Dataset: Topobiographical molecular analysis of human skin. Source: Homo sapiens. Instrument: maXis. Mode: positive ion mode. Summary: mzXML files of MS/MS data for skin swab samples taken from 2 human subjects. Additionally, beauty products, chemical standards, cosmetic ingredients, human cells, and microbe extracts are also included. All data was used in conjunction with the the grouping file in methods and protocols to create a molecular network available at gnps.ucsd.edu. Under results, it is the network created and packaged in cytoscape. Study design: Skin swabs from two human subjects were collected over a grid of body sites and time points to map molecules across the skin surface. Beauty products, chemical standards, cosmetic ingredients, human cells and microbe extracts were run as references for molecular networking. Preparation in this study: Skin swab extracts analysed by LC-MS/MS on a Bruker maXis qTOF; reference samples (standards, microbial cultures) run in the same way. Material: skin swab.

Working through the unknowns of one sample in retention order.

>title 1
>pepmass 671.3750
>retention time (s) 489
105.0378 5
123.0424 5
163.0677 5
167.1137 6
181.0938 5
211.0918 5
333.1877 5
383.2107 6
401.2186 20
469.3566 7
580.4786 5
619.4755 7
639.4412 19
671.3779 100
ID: Tentative composition C36H56NaO10+. This ion alone may not settle the call.

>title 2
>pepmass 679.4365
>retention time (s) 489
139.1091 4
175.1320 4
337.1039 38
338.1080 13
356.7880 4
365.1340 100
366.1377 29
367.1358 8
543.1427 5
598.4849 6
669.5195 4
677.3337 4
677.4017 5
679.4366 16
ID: Tentative composition C36H64NaO10+.
Fragment ions: m/z 175.1320 C9H19O3+ | m/z 679.4366 precursor

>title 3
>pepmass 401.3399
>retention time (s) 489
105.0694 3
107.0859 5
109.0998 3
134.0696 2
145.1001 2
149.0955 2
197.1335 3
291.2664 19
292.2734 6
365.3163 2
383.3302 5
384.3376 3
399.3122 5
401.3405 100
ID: Tentative composition C27H45O2+.
Ranked candidates for C27H44O2 [M+H]+: alfacalcidol, C=C1C(=CC=C2CCCC3(C)C2CCC3C(C)CCCC(C)C)CC(O)CC1O: 32% | cholesta-5,7-dien-3beta,25-diol, CC(CCCC(C)(C)O)C1CCC2C3=CC=C4CC(O)CCC4(C)C3CCC21C: 7% | Cholesta-5,7-diene-1,3-diol, CC(C)CCCC(C)C1CCC2C3=CC=C4CC(O)CC(O)C4(C)C3CCC21C: 6% | CC(C)CCCC(C)C1CCC2C1(C)CCC1C3(C)CCC(O)CC3=CC3OC312: 6% | none of these: 49%
Fragment ions: m/z 105.0694 C8H9+ | m/z 107.0859 C8H11+ | m/z 109.0998 C8H13+ | m/z 145.1001 C11H13+ | m/z 149.0955 C10H13O+ | m/z 197.1335 C15H17+ | m/z 291.2664 C20H35O+ (loss of C7H10O) | m/z 365.3163 C27H41+ (loss of 2 H2O) | m/z 383.3302 C27H43O+ (loss of H2O) | m/z 401.3405 precursor

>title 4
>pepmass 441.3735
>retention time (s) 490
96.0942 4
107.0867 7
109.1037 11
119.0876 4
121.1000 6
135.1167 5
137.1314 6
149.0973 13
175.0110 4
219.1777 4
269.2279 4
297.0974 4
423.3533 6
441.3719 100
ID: Tentative composition C30H49O2+.

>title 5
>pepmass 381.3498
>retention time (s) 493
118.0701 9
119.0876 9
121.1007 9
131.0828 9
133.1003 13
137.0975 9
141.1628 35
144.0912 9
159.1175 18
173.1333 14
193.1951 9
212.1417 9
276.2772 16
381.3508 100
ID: Tentative composition C28H45+. This scan alone may not settle the call.

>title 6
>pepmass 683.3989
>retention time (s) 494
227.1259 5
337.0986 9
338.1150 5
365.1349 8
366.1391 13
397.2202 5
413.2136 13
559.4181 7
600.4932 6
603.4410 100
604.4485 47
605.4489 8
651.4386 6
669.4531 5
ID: Likely formula C31H64O12S ([M+Na]+, ion C31H64NaO12S+). This scan alone may not settle the call.
Ranked candidates for C31H64O12S [M+Na]+: CCCCCCCCCCCCCCCOCCOCCOCCOCCOCCOCCOCCOCCOS(=O)(=O)O (in silico): 13% | none of these: 87%
Fragment ions: m/z 397.2202 C18H37O7S+ | m/z 413.2136 C18H37O8S+ | m/z 559.4181 C29H60NaO8+ (loss of C2H4O4S) | m/z 603.4410 C31H64NaO9+ (loss of SO3)

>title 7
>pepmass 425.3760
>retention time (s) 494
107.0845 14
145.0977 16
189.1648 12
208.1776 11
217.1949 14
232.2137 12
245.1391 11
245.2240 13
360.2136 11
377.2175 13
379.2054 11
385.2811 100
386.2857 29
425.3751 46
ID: Ion formula C30H49O+; adduct and structure open. This scan alone may not settle the call. Much of the strong signal is not assigned to this ion.

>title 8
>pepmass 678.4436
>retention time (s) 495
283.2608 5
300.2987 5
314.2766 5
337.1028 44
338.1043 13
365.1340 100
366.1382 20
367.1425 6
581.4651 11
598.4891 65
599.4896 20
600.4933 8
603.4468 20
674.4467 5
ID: Tentative composition C31H68NO12S+. This ion alone may not settle the call.

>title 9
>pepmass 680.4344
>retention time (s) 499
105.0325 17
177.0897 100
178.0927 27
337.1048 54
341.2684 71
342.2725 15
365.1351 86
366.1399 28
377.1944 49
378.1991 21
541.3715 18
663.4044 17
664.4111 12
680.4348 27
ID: Likely formula C37H58O10 ([M+NH4]+, ion C37H62NO10+).
Fragment ions: m/z 105.0325 C7H5O+ | m/z 177.0897 C11H13O2+ | m/z 337.1048 C20H17O5+ | m/z 341.2684 C20H37O4+ | m/z 365.1351 C22H21O5+ | m/z 377.1944 C21H29O6+ | m/z 541.3715 C30H53O8+ (loss of C7H9NO2) | m/z 663.4044 C37H59O10+ (loss of NH3) | m/z 680.4348 precursor

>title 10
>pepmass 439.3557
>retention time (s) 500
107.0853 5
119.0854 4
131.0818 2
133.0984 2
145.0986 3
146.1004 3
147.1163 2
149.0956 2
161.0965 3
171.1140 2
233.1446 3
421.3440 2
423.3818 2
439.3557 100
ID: Tentative composition C30H47O2+.

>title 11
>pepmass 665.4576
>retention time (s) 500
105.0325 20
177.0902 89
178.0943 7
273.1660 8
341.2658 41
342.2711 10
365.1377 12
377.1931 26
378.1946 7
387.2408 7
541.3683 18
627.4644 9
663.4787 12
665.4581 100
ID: Tentative composition C36H66NaO9+.
Fragment ions: m/z 105.0325 C7H5O+ | m/z 177.0902 C11H13O2+ | m/z 377.1931 C19H30NaO6+ | m/z 665.4581 precursor

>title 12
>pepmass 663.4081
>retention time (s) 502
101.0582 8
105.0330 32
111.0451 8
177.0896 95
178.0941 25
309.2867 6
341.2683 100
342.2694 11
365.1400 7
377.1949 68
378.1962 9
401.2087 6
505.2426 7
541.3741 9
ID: Tentative composition C37H59O10+. This ion alone may not settle the call.
Fragment ions: m/z 101.0582 C5H9O2+ | m/z 105.0330 C7H5O+ | m/z 111.0451 C6H7O2+ | m/z 177.0896 C11H13O2+ | m/z 341.2683 C20H37O4+ | m/z 365.1400 C15H25O10+ | m/z 377.1949 C21H29O6+ | m/z 505.2426 C27H37O9+ (loss of C10H22O) | m/z 541.3741 C30H53O8+ (loss of C7H6O2)

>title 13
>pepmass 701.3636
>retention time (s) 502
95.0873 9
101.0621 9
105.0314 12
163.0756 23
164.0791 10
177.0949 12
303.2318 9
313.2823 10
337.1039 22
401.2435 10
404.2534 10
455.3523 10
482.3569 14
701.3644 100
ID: Likely formula C37H58O10 ([M+K]+, ion C37H58KO10+). This ion alone may not settle the call.
Fragment ions: m/z 105.0314 C7H5O+ | m/z 163.0756 C10H11O2+ | m/z 303.2318 C20H31O2+ | m/z 401.2435 C23H38KO3+ | m/z 701.3644 precursor

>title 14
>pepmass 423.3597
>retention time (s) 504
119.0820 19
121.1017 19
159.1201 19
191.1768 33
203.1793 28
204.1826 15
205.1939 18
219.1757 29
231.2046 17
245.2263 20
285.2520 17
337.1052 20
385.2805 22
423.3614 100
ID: Tentative composition C30H47O+. This scan alone may not settle the call.

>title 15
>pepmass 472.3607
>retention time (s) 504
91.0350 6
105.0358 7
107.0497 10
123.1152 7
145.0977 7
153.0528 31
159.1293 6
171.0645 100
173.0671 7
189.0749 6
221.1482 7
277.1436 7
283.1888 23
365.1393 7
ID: Likely formula C26H46O6 ([M+NH4]+, ion C26H50NO6+). This scan alone may not settle the call.
Fragment ions: m/z 107.0497 C7H7O+ | m/z 123.1152 C9H15+ | m/z 153.0528 C8H9O3+ | m/z 171.0645 C8H11O4+ | m/z 189.0749 C8H13O5+ | m/z 283.1888 C16H27O4+ (loss of C10H23NO2)

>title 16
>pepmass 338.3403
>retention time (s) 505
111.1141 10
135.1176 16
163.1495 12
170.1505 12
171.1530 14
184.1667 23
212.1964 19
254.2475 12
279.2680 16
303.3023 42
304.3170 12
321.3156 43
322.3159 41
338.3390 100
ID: Tentatively the lipid FA 22:1 amide (C22H43NO, [M+H]+).

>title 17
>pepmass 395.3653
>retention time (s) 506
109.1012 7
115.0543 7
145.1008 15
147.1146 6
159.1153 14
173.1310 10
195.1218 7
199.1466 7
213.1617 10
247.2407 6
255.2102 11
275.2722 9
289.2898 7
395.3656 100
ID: Tentative composition C29H47+. Class: Steroids and steroid derivatives. This scan alone may not settle the call.
Fragment ions: m/z 109.1012 C8H13+ | m/z 115.0543 C9H7+ | m/z 145.1008 C11H13+ | m/z 147.1146 C11H15+ | m/z 159.1153 C12H15+ | m/z 173.1310 C13H17+ | m/z 199.1466 C15H19+ (loss of C14H28) | m/z 213.1617 C16H21+ (loss of C13H26) | m/z 247.2407 C18H31+ (loss of C11H16) | m/z 255.2102 C19H27+ (loss of C10H20) | m/z 275.2722 C20H35+ (loss of C9H12) | m/z 289.2898 C21H37+ (loss of C8H10) | m/z 395.3656 precursor

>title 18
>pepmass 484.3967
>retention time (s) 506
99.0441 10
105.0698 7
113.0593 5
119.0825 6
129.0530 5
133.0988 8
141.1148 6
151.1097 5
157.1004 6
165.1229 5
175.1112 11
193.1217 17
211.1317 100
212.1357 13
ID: Tentative composition C28H54NO5+.
Fragment ions: m/z 99.0441 C5H7O2+ | m/z 105.0698 C8H9+ | m/z 113.0593 C6H9O2+ | m/z 129.0530 C6H9O3+ | m/z 133.0988 C10H13+ | m/z 151.1097 C10H15O+ | m/z 157.1004 C12H13+ | m/z 175.1112 C12H15O+ | m/z 193.1217 C12H17O2+ | m/z 211.1317 C12H19O3+

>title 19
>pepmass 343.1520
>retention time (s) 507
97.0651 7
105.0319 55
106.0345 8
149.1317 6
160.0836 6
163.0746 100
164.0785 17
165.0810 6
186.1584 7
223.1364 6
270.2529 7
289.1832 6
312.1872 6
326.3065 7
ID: [M+H]+ of C20H22O5; best candidate, uncertain: Di(propylene glycol) dibenzoate, CC(COCC(C)OC(=O)c1ccccc1)OC(=O)c1ccccc1. This scan alone may not settle the call.
Ranked candidates for C20H22O5 [M+H]+: Di(propylene glycol) dibenzoate, CC(COCC(C)OC(=O)c1ccccc1)OC(=O)c1ccccc1: 52% | 2-(2-benzoyloxypropoxy)propyl benzoate, CC(COC(=O)c1ccccc1)OCC(C)OC(=O)c1ccccc1: 5% | 3-(3-benzoyloxypropoxy)propyl benzoate, O=C(OCCCOCCCOC(=O)c1ccccc1)c1ccccc1: 3% | none of these: 40%
Fragment ions: m/z 97.0651 C6H9O+ | m/z 105.0319 C7H5O+ | m/z 149.1317 C11H17+ (loss of C9H6O5) | m/z 163.0746 C10H11O2+ (loss of C10H12O3)

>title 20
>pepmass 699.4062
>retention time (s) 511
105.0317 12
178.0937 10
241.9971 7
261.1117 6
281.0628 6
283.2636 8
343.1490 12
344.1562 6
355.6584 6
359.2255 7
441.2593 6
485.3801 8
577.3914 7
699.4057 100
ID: Tentative composition C38H60NaO10+. This ion alone may not settle the call.
Fragment ions: m/z 261.1117 C15H17O4+ | m/z 283.2636 C18H35O2+ | m/z 699.4057 precursor

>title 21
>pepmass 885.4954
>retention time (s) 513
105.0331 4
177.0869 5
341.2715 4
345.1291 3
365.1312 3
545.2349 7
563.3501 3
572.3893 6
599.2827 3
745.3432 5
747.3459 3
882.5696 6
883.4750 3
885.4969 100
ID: Likely formula C47H74O14 ([M+Na]+, ion C47H74NaO14+). This ion alone may not settle the call.
Fragment ions: m/z 105.0331 C7H5O+ | m/z 177.0869 C9H14NaO2+ | m/z 745.3432 C37H54NaO14+ (loss of C10H20) | m/z 885.4969 precursor

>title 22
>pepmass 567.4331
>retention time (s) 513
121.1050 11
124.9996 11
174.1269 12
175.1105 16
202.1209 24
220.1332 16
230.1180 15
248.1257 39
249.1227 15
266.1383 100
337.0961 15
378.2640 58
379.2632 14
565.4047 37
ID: Tentative composition C32H59N2O6+. This scan alone may not settle the call.
Fragment ions: m/z 174.1269 C12H16N+ | m/z 175.1105 C12H15O+ | m/z 202.1209 C13H16NO+ | m/z 220.1332 C13H18NO2+ | m/z 230.1180 C14H16NO2+ | m/z 248.1257 C14H18NO3+ | m/z 249.1227 C13H17N2O3+ | m/z 266.1383 C14H20NO4+ | m/z 378.2640 C22H36NO4+ (loss of C10H23NO2)

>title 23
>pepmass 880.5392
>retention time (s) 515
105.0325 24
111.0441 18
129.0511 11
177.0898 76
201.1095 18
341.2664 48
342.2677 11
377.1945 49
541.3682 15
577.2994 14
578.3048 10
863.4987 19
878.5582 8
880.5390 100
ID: Likely formula C47H74O14 ([M+NH4]+, ion C47H78NO14+).
Fragment ions: m/z 105.0325 C7H5O+ | m/z 111.0441 C6H7O2+ | m/z 177.0898 C11H13O2+ | m/z 201.1095 C10H17O4+ | m/z 341.2664 C20H37O4+ | m/z 377.1945 C21H29O6+ | m/z 541.3682 C30H53O8+ | m/z 577.2994 C31H45O10+ | m/z 880.5390 precursor

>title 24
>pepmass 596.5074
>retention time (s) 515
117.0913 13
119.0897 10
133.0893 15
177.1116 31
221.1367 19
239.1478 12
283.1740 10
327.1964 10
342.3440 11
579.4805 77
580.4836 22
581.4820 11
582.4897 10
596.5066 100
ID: Likely formula C32H66O8 ([M+NH4]+, ion C32H70NO8+). This scan alone may not settle the call.
Ranked candidates for C32H66O8 [M+NH4]+: CCCCCCCCCCCCCCCCCCOCCOCCOCCOCCOCCOCCOCCO: 38% | none of these: 62%
Fragment ions: m/z 117.0913 C6H13O2+ | m/z 239.1478 C10H23O6+ | m/z 283.1740 C12H27O7+ | m/z 579.4805 C32H67O8+ (loss of NH3) | m/z 596.5066 precursor

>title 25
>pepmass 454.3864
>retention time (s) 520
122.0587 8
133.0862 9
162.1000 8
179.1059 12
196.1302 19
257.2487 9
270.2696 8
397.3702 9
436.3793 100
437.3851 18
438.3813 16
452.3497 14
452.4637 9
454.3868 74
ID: Tentative composition C27H52NO4+. This scan alone may not settle the call.
Fragment ions: m/z 122.0587 C7H8NO+ | m/z 179.1059 C11H15O2+ | m/z 196.1302 C11H18NO2+ | m/z 257.2487 C16H33O2+ (loss of C11H19NO2) | m/z 436.3793 C27H50NO3+ (loss of H2O) | m/z 454.3868 precursor

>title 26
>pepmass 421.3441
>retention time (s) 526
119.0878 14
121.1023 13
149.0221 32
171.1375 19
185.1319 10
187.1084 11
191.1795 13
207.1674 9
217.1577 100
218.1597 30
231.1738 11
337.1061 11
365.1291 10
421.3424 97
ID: Tentative composition C30H45O+. This scan alone may not settle the call.
Fragment ions: m/z 121.1023 C9H13+ | m/z 185.1319 C14H17+ | m/z 191.1795 C14H23+ | m/z 217.1577 C15H21O+ | m/z 231.1738 C16H23O+ (loss of C14H22) | m/z 421.3424 precursor

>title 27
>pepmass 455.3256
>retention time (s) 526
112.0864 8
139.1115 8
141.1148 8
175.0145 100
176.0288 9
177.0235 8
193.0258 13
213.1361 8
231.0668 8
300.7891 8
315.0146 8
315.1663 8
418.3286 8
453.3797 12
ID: [M+H]+ of C26H47O4P; best candidate, uncertain: bis(8-methylnonyl) phenyl phosphate, CC(C)CCCCCCCOP(=O)(OCCCCCCCC(C)C)Oc1ccccc1.
Ranked candidates for C26H47O4P [M+H]+: bis(8-methylnonyl) phenyl phosphate, CC(C)CCCCCCCOP(=O)(OCCCCCCCC(C)C)Oc1ccccc1: 60% | none of these: 40%
Fragment ions: m/z 139.1115 C9H15O+ | m/z 175.0145 C6H8O4P+

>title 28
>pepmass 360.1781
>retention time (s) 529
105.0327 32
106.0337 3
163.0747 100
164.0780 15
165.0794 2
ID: Likely Di(propylene glycol) dibenzoate, CC(COCC(C)OC(=O)c1ccccc1)OC(=O)c1ccccc1 or a close isomer (C20H22O5, [M+NH4]+). Class: Benzene and substituted derivatives.
Ranked candidates for C20H22O5 [M+NH4]+: Di(propylene glycol) dibenzoate, CC(COCC(C)OC(=O)c1ccccc1)OC(=O)c1ccccc1: 34% | 2-(2-benzoyloxypropoxy)propyl benzoate, CC(COC(=O)c1ccccc1)OCC(C)OC(=O)c1ccccc1: 14% | 2-(1-benzoyloxypropan-2-yloxy)propyl benzoate, CC(COC(=O)c1ccccc1)OC(C)COC(=O)c1ccccc1: 6% | 3-(3-benzoyloxypropoxy)propyl benzoate, O=C(OCCCOCCCOC(=O)c1ccccc1)c1ccccc1: 4% | none of these: 42%
Fragment ions: m/z 105.0327 C7H5O+ | m/z 163.0747 C10H11O2+ (loss of C10H15NO3)

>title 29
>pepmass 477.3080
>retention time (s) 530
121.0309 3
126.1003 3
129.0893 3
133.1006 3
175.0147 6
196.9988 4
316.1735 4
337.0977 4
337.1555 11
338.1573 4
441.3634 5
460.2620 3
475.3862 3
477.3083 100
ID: Ion formula C26H47NaO4P+; adduct and structure open. This scan alone may not settle the call.
